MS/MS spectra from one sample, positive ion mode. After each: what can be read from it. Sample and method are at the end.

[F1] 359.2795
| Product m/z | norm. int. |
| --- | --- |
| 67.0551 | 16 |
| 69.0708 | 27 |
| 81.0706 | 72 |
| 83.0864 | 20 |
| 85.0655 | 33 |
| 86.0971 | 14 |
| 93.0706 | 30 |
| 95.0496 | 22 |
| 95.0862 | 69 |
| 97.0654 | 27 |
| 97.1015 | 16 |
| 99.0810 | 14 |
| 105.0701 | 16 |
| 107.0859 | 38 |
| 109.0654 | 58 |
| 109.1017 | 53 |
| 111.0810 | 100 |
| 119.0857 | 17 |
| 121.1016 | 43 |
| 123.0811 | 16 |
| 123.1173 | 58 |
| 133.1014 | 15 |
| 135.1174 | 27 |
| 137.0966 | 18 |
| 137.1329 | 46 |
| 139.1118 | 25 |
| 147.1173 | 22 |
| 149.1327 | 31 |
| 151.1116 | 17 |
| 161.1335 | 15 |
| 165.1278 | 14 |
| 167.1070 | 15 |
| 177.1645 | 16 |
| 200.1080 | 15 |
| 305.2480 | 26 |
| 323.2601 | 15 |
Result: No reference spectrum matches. Formula: undetermined. Losses from the precursor: 2 H2O to 323.2601, 3 H2O to 305.2480. Low-mass fragments fit 161.1335 C12H17+, 149.1327 C11H17+, 147.1173 C11H15+, 137.1329 C10H17+, 137.0966 C9H13O+, 135.1174 C10H15+, 133.1014 C10H13+, 123.1173 C9H15+, 123.0811 C8H11O+, 121.1016 C9H13+, 119.0857 C9H11+, 111.0810 C7H11O+, 109.1017 C8H13+, 109.0654 C7H9O+, 107.0859 C8H11+, 105.0701 C8H9+, 99.0810 C6H11O+, 97.1015 C7H13+, 97.0654 C6H9O+, 95.0862 C7H11+, 95.0496 C6H7O+, 93.0706 C7H9+, 86.0971 C5H12N+, 85.0655 C5H9O+, 83.0864 C6H11+, 81.0706 C6H9+, 69.0708 C5H9+, 67.0551 C5H7+. It comes off at 13.8 min.

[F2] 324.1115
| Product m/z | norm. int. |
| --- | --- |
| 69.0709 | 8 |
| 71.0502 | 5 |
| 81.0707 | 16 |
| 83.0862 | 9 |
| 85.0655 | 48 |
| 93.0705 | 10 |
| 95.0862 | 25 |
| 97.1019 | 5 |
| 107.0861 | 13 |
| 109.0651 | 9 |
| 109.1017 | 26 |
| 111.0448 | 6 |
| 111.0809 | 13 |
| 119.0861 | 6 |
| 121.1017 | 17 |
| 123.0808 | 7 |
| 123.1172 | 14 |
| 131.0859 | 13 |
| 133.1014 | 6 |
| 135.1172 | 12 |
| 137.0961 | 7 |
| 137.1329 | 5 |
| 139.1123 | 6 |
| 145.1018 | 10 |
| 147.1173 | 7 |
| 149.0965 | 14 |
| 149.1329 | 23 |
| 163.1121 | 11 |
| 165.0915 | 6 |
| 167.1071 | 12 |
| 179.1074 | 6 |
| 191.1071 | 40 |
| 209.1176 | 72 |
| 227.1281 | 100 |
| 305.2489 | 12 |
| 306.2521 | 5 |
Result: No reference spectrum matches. Formula candidates: C15H19ClN3O3+ (score 0.19, explains 96%). Low-mass fragments fit 149.1329 C11H17+, 147.1173 C11H15+, 145.1018 C11H13+, 139.1123 C9H15O+, 137.1329 C10H17+, 135.1172 C10H15+, 133.1014 C10H13+, 131.0859 C10H11+, 123.1172 C9H15+, 121.1017 C9H13+, 119.0861 C9H11+, 111.0809 C7H11O+, 111.0448 C6H7O2+, 109.1017 C8H13+, 107.0861 C8H11+, 97.1019 C7H13+, 95.0862 C7H11+, 93.0705 C7H9+, 85.0655 C5H9O+, 83.0862 C6H11+, 81.0707 C6H9+, 71.0502 C4H7O+, 69.0709 C5H9+. It comes off at 13.8 min.

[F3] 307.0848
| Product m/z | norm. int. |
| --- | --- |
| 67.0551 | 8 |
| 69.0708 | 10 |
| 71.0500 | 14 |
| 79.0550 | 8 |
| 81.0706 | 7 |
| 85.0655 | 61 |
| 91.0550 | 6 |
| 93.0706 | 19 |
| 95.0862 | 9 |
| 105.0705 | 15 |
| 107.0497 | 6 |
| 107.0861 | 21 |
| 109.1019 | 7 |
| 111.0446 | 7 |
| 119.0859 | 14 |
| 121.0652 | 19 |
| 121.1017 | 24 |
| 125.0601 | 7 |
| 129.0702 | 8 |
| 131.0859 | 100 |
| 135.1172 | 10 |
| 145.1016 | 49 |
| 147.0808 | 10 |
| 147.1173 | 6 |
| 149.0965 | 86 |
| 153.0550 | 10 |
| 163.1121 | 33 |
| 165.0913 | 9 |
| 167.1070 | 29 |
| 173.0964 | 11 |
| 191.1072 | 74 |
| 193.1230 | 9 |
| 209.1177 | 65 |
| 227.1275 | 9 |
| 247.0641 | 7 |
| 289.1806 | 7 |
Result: Tentative composition C12H19O7S+. It comes off at 13.8 min.
Peak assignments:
- 67.0551 = C5H7+
- 69.0708 = C5H9+
- 71.0500 = C4H7O+
- 79.0550 = C6H7+
- 81.0706 = C6H9+
- 85.0655 = C5H9O+
- 91.0550 = C7H7+
- 93.0706 = C7H9+
- 95.0862 = C7H11+
- 105.0705 = C8H9+
- 107.0497 = C7H7O+
- 107.0861 = C8H11+
- 109.1019 = C8H13+
- 111.0446 = C6H7O2+
- 119.0859 = C9H11+
- 121.0652 = C8H9O+
- 121.1017 = C9H13+
- 125.0601 = C7H9O2+
- 129.0702 = C10H9+
- 131.0859 = C10H11+
- 135.1172 = C10H15+
- 145.1016 = C11H13+
- 147.0808 = C10H11O+
- 147.1173 = C11H15+
- 149.0965 = C10H13O+
- 153.0550 = C8H9O3+
- 163.1121 = C11H15O+
- 165.0913 = C10H13O2+
- 167.1070 = C10H15O2+
- 209.1177 = C12H17O3+
- 247.0641 = C10H15O5S+
Ranked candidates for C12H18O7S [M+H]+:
- Sulfo jasmonate, O=C(O)CC1CCC(=O)C1CC=CCCOS(=O)(=O)O (0.24)
- CC(C=CCC1C(=O)CCC1CC(=O)O)OS(=O)(=O)O (0.06)
- other (0.70)

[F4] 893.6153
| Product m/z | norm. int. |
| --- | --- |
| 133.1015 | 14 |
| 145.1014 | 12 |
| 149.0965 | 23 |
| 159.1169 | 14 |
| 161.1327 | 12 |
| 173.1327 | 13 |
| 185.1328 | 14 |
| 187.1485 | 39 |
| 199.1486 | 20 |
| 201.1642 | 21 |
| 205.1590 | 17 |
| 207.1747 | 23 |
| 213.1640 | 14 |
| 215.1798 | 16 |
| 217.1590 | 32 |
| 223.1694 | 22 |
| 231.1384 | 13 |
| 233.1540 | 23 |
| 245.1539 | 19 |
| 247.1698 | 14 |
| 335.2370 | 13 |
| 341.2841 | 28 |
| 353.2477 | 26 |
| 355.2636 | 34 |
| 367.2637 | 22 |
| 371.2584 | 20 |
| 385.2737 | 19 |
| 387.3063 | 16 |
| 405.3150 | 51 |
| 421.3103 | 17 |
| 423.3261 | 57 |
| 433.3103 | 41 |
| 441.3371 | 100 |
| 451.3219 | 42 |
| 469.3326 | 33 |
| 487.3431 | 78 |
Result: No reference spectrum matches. Formula: undetermined. Low-mass fragments fit 173.1327 C13H17+, 161.1327 C12H17+, 159.1169 C12H15+, 145.1014 C11H13+, 133.1015 C10H13+. It comes off at 13.9 min.

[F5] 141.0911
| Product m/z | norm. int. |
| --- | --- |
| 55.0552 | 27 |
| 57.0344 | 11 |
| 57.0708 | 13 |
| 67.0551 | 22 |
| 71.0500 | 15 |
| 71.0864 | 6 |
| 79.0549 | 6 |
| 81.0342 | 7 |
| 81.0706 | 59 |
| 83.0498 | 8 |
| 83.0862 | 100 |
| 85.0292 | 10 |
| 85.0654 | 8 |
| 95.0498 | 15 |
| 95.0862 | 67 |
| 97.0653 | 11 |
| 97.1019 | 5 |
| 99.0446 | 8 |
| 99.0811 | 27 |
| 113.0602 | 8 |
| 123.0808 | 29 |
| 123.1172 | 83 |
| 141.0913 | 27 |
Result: Likely formula C8H12O2 ([M+H]+, ion C8H13O2+). It comes off at 13.9 min.
Peak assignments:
- 55.0552 = C4H7+
- 57.0344 = C3H5O+
- 57.0708 = C4H9+
- 67.0551 = C5H7+
- 71.0500 = C4H7O+
- 71.0864 = C5H11+
- 79.0549 = C6H7+
- 81.0342 = C5H5O+
- 81.0706 = C6H9+
- 83.0498 = C5H7O+
- 83.0862 = C6H11+
- 85.0292 = C4H5O2+
- 85.0654 = C5H9O+
- 95.0498 = C6H7O+
- 95.0862 = C7H11+
- 97.0653 = C6H9O+
- 97.1019 = C7H13+
- 99.0446 = C5H7O2+
- 99.0811 = C6H11O+
- 113.0602 = C6H9O2+
- 123.0808 = C8H11O+
- 141.0913 = C8H13O2+ precursor

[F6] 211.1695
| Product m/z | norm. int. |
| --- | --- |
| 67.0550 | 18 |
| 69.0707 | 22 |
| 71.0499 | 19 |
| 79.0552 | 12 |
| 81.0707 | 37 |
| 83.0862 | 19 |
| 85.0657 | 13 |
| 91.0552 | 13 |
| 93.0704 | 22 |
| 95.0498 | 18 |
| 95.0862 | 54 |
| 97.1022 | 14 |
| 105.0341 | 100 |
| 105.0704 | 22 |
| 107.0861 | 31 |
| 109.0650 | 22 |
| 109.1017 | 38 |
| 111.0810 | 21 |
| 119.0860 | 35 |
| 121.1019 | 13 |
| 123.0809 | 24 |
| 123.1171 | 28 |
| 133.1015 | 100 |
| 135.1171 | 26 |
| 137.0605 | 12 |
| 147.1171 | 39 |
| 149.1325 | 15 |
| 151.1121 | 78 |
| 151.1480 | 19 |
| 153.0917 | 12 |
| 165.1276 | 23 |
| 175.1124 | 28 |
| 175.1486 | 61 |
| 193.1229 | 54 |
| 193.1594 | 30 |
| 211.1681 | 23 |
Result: Likely formula C13H22O2 ([M+H]+, ion C13H23O2+). It comes off at 13.9 min.
Peak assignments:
- 67.0550 = C5H7+
- 69.0707 = C5H9+
- 71.0499 = C4H7O+
- 79.0552 = C6H7+
- 81.0707 = C6H9+
- 83.0862 = C6H11+
- 85.0657 = C5H9O+
- 91.0552 = C7H7+
- 93.0704 = C7H9+
- 95.0498 = C6H7O+
- 95.0862 = C7H11+
- 97.1022 = C7H13+
- 105.0704 = C8H9+
- 107.0861 = C8H11+
- 109.0650 = C7H9O+
- 109.1017 = C8H13+
- 111.0810 = C7H11O+
- 121.1019 = C9H13+
- 123.0809 = C8H11O+
- 123.1171 = C9H15+
- 133.1015 = C10H13+
- 135.1171 = C10H15+
- 147.1171 = C11H15+
- 149.1325 = C11H17+
- 151.1121 = C10H15O+
- 151.1480 = C11H19+
- 153.0917 = C9H13O2+
- 165.1276 = C11H17O+
- 175.1486 = C13H19+
- 193.1594 = C13H21O+
- 211.1681 = C13H23O2+ precursor

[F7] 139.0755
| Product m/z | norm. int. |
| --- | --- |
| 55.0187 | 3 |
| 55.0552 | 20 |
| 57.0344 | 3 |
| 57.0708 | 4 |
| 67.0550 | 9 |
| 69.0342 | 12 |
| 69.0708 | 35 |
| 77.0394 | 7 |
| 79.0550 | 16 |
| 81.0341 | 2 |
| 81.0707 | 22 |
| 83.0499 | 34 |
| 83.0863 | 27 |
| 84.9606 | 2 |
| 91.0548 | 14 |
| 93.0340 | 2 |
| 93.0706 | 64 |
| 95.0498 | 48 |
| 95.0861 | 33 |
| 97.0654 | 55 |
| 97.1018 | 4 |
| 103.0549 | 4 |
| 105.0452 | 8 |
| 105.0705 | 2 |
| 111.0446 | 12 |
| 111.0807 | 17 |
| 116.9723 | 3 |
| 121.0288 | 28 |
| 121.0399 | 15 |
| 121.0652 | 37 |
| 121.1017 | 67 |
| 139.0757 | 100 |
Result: Likely formula C8H10O2 ([M+H]+, ion C8H11O2+). It comes off at 14.0 min.
Peak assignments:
- 55.0187 = C3H3O+
- 55.0552 = C4H7+
- 57.0344 = C3H5O+
- 57.0708 = C4H9+
- 67.0550 = C5H7+
- 69.0342 = C4H5O+
- 69.0708 = C5H9+
- 77.0394 = C6H5+
- 79.0550 = C6H7+
- 81.0707 = C6H9+
- 83.0499 = C5H7O+
- 83.0863 = C6H11+
- 91.0548 = C7H7+
- 93.0706 = C7H9+
- 95.0498 = C6H7O+
- 95.0861 = C7H11+
- 97.0654 = C6H9O+
- 103.0549 = C8H7+
- 111.0446 = C6H7O2+
- 111.0807 = C7H11O+
- 121.0652 = C8H9O+
- 139.0757 = C8H11O2+ precursor

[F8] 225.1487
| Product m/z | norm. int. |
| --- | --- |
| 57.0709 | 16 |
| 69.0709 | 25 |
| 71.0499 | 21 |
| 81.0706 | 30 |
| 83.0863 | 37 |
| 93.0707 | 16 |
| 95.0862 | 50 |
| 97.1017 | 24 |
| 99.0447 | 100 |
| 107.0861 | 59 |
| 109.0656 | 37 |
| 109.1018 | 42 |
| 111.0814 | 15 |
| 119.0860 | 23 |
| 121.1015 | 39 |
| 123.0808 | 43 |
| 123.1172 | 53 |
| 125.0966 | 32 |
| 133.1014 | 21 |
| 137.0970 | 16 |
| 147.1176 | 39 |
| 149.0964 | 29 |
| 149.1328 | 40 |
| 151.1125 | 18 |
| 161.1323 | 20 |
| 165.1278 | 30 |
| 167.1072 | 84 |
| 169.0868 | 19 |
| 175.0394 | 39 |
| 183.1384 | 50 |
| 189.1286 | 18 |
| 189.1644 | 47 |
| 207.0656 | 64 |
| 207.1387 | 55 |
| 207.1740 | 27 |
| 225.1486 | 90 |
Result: Likely formula C13H20O3 ([M+H]+, ion C13H21O3+). It comes off at 14.0 min.
Peak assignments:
- 57.0709 = C4H9+
- 69.0709 = C5H9+
- 71.0499 = C4H7O+
- 81.0706 = C6H9+
- 83.0863 = C6H11+
- 93.0707 = C7H9+
- 95.0862 = C7H11+
- 97.1017 = C7H13+
- 99.0447 = C5H7O2+
- 107.0861 = C8H11+
- 109.0656 = C7H9O+
- 109.1018 = C8H13+
- 111.0814 = C7H11O+
- 119.0860 = C9H11+
- 121.1015 = C9H13+
- 123.0808 = C8H11O+
- 123.1172 = C9H15+
- 125.0966 = C8H13O+
- 133.1014 = C10H13+
- 137.0970 = C9H13O+
- 147.1176 = C11H15+
- 149.0964 = C10H13O+
- 149.1328 = C11H17+
- 151.1125 = C10H15O+
- 161.1323 = C12H17+
- 165.1278 = C11H17O+
- 167.1072 = C10H15O2+
- 169.0868 = C9H13O3+
- 183.1384 = C11H19O2+
- 189.1286 = C13H17O+
- 207.1387 = C13H19O2+
- 225.1486 = C13H21O3+ precursor

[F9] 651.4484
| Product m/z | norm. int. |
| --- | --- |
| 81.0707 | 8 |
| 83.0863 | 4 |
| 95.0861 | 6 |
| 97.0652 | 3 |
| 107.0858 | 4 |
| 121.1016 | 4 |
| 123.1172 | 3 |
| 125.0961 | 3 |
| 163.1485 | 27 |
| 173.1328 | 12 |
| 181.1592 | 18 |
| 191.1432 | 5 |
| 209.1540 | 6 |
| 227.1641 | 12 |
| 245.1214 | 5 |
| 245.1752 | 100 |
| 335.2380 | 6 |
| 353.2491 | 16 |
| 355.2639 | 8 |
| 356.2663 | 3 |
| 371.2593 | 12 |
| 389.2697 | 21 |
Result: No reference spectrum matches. Formula candidates: C37H63O9+ (score 0.77, explains 97%). The first would be C37H62O9 as [M+H]+. Assuming C37H63O9+: peaks explained: 389.2697 C24H37O4+, 371.2593 C24H35O3+, 355.2639 C24H35O2+, 353.2491 C24H33O2+, 335.2380 C24H31O+, 245.1752 C13H25O4+, 227.1641 C13H23O3+, 209.1540 C13H21O2+, 191.1432 C13H19O+, 181.1592 C12H21O+, 173.1328 C13H17+, 163.1485 C12H19+, 107.0858 C8H11+, 95.0861 C7H11+, 83.0863 C6H11+, 81.0707 C6H9+. It comes off at 14.1 min.

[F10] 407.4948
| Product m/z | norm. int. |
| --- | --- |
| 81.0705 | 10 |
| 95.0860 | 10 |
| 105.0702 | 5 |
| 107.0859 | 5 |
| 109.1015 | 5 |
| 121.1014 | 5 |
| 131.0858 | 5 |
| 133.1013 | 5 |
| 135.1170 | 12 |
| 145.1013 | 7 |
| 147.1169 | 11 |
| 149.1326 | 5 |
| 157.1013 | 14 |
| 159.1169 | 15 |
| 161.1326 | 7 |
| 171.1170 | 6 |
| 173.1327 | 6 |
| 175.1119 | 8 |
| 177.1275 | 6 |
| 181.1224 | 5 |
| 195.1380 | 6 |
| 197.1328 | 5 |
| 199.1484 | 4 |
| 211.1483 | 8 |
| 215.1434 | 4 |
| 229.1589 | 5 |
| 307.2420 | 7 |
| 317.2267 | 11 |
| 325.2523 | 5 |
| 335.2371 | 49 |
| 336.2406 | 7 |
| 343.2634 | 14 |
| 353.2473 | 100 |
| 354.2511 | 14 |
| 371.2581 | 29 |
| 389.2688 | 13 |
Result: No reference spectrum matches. Formula: undetermined. Low-mass fragments fit 173.1327 C13H17+, 171.1170 C13H15+, 161.1326 C12H17+, 159.1169 C12H15+, 157.1013 C12H13+, 147.1169 C11H15+, 145.1013 C11H13+, 135.1170 C10H15+, 133.1013 C10H13+, 109.1015 C8H13+, 107.0859 C8H11+, 95.0860 C7H11+, 81.0705 C6H9+. It comes off at 14.1 min.

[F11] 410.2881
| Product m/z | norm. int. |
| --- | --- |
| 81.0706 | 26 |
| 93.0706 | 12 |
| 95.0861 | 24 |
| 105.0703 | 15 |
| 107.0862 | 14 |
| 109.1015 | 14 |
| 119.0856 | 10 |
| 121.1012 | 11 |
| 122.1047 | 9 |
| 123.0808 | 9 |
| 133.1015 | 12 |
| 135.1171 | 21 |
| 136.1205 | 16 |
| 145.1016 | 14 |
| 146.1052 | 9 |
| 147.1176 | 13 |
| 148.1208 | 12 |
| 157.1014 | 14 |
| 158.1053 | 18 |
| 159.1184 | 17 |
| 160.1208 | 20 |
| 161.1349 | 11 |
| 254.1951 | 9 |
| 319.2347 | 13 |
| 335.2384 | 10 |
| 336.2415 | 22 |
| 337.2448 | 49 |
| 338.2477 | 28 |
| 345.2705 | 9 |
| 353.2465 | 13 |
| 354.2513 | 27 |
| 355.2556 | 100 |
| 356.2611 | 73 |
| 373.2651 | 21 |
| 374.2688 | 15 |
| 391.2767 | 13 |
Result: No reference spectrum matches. Formula: undetermined. Losses from the precursor: 2 H2O to 374.2688. Low-mass fragments fit 157.1014 C12H13+, 147.1176 C11H15+, 145.1016 C11H13+, 135.1171 C10H15+, 133.1015 C10H13+, 121.1012 C9H13+, 119.0856 C9H11+, 109.1015 C8H13+, 107.0862 C8H11+, 105.0703 C8H9+, 95.0861 C7H11+, 93.0706 C7H9+, 81.0706 C6H9+. It comes off at 14.1 min.

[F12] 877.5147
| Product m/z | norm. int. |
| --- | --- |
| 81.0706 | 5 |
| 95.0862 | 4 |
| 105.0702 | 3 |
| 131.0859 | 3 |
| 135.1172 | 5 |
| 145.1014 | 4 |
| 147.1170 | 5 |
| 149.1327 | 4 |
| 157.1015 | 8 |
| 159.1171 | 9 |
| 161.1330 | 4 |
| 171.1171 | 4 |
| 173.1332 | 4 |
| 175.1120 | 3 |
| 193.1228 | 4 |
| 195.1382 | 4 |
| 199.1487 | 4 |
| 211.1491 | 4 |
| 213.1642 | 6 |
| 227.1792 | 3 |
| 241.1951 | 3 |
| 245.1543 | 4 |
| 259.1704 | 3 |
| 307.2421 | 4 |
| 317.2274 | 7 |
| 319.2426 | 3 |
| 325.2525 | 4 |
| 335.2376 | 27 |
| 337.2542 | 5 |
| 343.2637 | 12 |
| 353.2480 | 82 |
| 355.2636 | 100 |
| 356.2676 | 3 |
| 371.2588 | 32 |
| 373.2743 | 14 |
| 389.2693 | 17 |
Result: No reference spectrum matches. Formula: undetermined. Low-mass fragments fit 159.1171 C12H15+, 157.1015 C12H13+, 147.1170 C11H15+. It comes off at 14.1 min.

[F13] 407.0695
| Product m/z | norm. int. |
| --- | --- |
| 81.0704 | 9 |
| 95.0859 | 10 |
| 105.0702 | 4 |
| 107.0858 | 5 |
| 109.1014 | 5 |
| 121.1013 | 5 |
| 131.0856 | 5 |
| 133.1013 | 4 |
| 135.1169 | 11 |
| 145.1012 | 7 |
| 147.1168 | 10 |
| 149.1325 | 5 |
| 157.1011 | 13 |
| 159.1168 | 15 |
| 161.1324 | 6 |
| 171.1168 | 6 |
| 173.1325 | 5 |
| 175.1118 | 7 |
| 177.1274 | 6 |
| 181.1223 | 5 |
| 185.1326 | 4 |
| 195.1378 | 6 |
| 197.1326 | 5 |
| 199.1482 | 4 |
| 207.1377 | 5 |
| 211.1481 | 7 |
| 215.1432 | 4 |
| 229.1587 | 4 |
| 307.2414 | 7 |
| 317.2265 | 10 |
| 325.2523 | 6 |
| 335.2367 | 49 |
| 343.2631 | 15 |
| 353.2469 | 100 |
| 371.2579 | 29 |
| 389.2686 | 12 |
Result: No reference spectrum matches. Formula: undetermined. Low-mass fragments fit 173.1325 C13H17+, 171.1168 C13H15+, 161.1324 C12H17+, 159.1168 C12H15+, 157.1011 C12H13+, 147.1168 C11H15+, 145.1012 C11H13+, 135.1169 C10H15+, 95.0859 C7H11+, 81.0704 C6H9+. It comes off at 14.1 min.

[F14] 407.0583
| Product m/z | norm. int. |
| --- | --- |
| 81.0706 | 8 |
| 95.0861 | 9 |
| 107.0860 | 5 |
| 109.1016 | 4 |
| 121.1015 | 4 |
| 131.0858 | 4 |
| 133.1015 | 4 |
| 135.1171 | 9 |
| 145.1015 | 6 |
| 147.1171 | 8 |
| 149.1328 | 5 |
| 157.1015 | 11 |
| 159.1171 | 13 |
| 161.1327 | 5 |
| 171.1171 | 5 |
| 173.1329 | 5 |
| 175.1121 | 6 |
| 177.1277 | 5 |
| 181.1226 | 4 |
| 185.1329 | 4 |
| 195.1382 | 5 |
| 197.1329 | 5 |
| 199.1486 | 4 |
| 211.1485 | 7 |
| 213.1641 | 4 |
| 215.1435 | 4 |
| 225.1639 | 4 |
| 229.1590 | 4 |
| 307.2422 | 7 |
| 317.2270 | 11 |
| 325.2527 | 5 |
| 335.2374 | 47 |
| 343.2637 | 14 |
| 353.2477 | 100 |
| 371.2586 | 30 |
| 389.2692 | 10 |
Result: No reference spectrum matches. Formula: undetermined. Low-mass fragments fit 173.1329 C13H17+, 161.1327 C12H17+, 159.1171 C12H15+, 157.1015 C12H13+, 147.1171 C11H15+, 145.1015 C11H13+, 135.1171 C10H15+, 95.0861 C7H11+, 81.0706 C6H9+. It comes off at 14.1 min.

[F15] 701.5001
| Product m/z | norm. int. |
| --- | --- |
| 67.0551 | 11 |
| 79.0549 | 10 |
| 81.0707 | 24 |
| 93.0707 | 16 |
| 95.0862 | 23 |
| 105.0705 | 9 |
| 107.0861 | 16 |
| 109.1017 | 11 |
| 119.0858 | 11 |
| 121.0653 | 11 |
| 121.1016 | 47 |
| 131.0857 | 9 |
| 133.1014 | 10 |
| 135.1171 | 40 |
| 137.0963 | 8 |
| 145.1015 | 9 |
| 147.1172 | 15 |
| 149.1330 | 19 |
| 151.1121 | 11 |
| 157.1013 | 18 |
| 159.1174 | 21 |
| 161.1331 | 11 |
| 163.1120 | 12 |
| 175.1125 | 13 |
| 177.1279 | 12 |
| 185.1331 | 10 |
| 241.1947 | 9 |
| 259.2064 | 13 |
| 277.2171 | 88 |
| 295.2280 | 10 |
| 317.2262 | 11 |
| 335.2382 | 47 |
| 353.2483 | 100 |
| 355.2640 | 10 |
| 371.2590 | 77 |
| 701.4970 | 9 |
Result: Tentative composition C42H69O8+. It comes off at 14.1 min.
Peak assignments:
- 67.0551 = C5H7+
- 79.0549 = C6H7+
- 81.0707 = C6H9+
- 93.0707 = C7H9+
- 95.0862 = C7H11+
- 105.0705 = C8H9+
- 107.0861 = C8H11+
- 109.1017 = C8H13+
- 119.0858 = C9H11+
- 121.0653 = C8H9O+
- 121.1016 = C9H13+
- 131.0857 = C10H11+
- 133.1014 = C10H13+
- 135.1171 = C10H15+
- 137.0963 = C9H13O+
- 145.1015 = C11H13+
- 147.1172 = C11H15+
- 149.1330 = C11H17+
- 151.1121 = C10H15O+
- 157.1013 = C12H13+
- 159.1174 = C12H15+
- 161.1331 = C12H17+
- 163.1120 = C11H15O+
- 175.1125 = C12H15O+
- 177.1279 = C12H17O+
- 185.1331 = C14H17+
- 259.2064 = C18H27O+
- 277.2171 = C18H29O2+
- 295.2280 = C18H31O3+
- 317.2262 = C24H29+
- 335.2382 = C24H31O+
- 353.2483 = C24H33O2+
- 355.2640 = C24H35O2+
- 371.2590 = C24H35O3+
- 701.4970 = C42H69O8+ precursor

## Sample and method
Source: Mus musculus
Instrument: Q-Exactive
Study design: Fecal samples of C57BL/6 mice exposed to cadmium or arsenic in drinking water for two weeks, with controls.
Sample: method: nanoLC Q-Exactive positive DDA; strain: C57BL/6; time: 2 weeks exposure; medium: drinking water; material: feces
Title: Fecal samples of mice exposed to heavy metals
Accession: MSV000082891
